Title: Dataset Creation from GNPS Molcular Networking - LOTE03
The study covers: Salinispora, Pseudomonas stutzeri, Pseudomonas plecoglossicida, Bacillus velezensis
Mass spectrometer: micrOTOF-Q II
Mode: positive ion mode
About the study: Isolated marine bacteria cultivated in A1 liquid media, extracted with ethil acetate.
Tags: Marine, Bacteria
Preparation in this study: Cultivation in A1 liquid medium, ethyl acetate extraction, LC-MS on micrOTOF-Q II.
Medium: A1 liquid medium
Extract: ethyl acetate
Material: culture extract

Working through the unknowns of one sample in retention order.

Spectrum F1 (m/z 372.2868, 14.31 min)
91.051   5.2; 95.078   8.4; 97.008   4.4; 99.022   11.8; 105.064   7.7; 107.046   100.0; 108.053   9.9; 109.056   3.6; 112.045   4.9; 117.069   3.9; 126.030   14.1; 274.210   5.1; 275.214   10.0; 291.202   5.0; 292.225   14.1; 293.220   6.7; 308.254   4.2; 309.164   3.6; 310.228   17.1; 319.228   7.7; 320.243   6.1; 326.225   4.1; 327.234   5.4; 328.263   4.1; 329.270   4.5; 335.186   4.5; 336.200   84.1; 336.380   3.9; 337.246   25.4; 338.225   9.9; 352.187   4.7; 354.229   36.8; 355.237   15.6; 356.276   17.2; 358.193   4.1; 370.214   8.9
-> Tentative composition C24H38NO2+. This scan alone may not settle the call. Much of the strong signal is not assigned to this ion.

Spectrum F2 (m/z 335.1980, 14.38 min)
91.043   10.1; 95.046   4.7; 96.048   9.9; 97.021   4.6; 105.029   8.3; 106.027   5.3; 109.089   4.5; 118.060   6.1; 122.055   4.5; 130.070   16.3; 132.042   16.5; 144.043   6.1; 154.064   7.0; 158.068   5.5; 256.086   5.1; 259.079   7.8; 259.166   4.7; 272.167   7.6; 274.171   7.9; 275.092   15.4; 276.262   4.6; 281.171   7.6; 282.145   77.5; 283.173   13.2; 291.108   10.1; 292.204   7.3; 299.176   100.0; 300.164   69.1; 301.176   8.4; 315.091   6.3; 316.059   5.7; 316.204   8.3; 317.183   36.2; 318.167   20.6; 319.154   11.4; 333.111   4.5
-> Tentative composition C18H27N2O4+.

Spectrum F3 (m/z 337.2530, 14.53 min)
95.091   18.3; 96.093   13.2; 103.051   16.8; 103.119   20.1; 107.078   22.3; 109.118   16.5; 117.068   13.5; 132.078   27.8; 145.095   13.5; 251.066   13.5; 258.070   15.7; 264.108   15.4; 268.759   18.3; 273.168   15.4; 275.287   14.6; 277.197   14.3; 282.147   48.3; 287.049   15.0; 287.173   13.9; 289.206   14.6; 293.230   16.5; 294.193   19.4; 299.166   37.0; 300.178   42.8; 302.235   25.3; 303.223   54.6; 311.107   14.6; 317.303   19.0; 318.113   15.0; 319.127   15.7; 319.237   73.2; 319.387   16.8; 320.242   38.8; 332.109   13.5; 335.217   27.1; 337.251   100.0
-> Tentative composition C24H33O+. Possibly formed in the source. Much of the strong signal is not assigned to this ion.

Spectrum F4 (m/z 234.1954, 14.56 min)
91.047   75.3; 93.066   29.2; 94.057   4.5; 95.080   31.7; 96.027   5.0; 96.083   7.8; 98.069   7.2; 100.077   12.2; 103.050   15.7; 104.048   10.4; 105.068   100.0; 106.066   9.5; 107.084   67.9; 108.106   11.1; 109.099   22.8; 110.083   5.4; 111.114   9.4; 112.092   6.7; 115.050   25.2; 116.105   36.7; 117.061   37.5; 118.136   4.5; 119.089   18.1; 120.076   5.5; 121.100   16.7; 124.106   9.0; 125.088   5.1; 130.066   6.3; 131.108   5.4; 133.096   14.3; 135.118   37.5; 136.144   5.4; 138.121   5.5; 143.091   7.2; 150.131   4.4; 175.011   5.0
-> Small ions: 135.118 C10H15+.

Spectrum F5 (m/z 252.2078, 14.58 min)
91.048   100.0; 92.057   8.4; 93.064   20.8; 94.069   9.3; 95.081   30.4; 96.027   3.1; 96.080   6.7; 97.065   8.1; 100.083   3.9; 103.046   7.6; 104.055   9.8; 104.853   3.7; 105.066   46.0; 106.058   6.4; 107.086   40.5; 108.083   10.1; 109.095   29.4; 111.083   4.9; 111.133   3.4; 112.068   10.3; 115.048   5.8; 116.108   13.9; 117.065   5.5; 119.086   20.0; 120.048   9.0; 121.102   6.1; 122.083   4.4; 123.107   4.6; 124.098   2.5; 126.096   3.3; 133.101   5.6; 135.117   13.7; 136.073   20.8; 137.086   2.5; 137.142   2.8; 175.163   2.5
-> Small ions: 121.102 C9H13+, 108.083 C7H10N+, 107.086 C8H11+.

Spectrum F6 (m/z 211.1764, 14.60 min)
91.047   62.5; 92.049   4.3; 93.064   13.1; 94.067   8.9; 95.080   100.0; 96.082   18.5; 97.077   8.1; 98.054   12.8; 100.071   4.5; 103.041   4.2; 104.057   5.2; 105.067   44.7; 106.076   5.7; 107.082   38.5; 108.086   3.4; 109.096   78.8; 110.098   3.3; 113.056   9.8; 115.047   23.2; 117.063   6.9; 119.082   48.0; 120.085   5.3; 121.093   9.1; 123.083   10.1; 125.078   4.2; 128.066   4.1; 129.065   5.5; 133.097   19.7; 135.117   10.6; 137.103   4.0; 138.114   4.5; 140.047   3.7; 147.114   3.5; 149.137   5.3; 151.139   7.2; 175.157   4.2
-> No annotation.

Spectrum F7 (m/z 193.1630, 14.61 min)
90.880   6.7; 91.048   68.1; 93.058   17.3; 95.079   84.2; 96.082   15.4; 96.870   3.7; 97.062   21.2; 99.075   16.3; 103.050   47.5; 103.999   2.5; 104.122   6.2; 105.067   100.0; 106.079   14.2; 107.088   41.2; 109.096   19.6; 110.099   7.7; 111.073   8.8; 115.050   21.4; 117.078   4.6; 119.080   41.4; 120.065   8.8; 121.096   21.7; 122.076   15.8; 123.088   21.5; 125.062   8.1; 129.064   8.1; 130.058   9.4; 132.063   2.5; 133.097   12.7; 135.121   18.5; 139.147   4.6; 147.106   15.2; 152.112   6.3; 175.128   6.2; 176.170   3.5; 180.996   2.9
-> No confident match or formula.

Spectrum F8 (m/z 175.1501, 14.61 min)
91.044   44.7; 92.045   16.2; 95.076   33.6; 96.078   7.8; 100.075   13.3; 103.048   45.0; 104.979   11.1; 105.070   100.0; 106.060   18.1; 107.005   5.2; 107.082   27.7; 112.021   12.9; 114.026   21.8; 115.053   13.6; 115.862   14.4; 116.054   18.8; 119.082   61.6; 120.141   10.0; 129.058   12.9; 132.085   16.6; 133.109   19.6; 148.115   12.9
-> Tentative composition C13H19+. Much of the strong signal is not assigned to this ion.

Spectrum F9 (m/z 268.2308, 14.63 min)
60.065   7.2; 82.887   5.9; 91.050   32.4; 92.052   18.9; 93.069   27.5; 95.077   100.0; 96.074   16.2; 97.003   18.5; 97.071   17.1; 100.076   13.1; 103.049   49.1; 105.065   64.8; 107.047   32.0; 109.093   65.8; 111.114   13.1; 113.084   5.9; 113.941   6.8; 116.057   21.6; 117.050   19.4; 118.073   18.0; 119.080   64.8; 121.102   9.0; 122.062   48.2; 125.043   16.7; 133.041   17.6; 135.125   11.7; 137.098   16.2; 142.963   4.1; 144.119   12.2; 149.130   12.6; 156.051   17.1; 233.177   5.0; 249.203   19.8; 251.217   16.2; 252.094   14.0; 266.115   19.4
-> Small ions: 137.098 C9H13O+, 121.102 C9H13+.

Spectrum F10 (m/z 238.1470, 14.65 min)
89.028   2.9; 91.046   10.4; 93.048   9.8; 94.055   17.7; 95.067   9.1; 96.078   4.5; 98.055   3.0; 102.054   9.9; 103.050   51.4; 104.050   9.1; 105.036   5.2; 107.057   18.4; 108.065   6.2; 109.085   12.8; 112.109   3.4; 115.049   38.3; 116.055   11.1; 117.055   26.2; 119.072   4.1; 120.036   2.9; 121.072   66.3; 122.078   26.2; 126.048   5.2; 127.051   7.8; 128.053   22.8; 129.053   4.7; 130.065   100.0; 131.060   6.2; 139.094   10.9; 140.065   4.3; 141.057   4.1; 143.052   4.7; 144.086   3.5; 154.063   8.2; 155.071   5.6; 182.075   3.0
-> Small ions: 108.065 C3H10NO3+.

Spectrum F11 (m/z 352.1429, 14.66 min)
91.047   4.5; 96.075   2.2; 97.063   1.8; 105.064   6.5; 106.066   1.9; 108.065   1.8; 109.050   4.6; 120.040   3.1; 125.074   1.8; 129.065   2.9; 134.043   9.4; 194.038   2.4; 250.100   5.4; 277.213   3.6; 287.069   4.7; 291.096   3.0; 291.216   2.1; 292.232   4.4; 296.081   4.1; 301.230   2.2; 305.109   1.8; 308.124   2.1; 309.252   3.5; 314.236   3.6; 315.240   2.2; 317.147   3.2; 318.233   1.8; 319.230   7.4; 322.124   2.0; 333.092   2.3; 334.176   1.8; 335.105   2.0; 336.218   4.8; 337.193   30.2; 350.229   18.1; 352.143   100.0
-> Losses from the precursor: C4H8 to 296.081. Small ions: 108.065 C3H10NO3+.

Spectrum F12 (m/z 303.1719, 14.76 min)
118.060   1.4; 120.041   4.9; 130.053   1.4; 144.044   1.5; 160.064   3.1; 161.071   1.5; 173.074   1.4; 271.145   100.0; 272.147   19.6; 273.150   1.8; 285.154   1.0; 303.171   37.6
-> Losses from the precursor: CH4O to 271.145. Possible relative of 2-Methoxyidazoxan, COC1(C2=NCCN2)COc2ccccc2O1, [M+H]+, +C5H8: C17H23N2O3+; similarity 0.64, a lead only.

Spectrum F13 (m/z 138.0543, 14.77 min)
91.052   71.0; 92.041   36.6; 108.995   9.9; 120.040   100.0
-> Ion formula C7H8NO2+; adduct and structure open. This scan alone may not settle the call. Much of the strong signal is not assigned to this ion.

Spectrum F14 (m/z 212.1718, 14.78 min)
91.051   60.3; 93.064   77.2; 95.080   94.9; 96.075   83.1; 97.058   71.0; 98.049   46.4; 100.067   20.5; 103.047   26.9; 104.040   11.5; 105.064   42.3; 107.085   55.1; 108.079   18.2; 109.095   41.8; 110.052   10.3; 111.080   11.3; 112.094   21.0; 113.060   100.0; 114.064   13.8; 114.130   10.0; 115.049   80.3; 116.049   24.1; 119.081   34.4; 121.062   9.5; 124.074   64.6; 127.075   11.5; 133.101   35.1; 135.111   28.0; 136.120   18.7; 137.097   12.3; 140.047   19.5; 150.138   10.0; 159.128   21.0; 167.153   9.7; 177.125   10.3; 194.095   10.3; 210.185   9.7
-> Small ions: 135.111 C5H15N2O2+.

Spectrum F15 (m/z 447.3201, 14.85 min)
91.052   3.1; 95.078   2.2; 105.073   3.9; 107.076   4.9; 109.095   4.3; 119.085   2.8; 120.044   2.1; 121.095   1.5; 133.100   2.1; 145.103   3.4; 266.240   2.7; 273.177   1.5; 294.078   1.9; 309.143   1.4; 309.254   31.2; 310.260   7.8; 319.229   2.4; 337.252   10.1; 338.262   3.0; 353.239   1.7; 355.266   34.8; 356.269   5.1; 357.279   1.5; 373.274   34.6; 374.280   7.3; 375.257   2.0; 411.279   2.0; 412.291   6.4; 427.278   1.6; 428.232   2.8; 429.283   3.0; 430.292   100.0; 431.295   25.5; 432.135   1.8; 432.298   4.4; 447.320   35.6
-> Ion C26H43N2O4+, likely [M+H]+ of C26H42N2O4; structure open. (p = 0.86).
Structure candidates for C26H42N2O4 [M+H]+, most likely first: 18% CC(CCC(=O)NCC(N)=O)C1CCC2C3CCC4CC(O)CCC4(C)C3CC(=O)C12C (in silico) | 82% other
Annotated peaks: 309.254 = C18H33N2O2+ loss of C8H10O2 | 355.266 = C24H35O2+ loss of C2H8N2O2 | 373.274 = C24H37O3+ loss of C2H6N2O | 430.292 = C26H40NO4+ loss of NH3 | 447.320 = C26H43N2O4+ (precursor)

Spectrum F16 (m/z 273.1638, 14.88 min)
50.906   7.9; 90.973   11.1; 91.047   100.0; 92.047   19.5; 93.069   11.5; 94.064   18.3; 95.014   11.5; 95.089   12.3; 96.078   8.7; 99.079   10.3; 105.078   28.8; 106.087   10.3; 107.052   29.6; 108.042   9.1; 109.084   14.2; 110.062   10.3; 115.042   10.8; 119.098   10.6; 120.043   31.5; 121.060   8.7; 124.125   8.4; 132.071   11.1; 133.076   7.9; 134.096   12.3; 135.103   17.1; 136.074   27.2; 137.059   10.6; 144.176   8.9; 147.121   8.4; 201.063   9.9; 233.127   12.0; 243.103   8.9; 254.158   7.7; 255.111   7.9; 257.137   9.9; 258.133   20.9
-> Small ions: 144.176 C9H22N+, 106.087 C4H12NO2+.
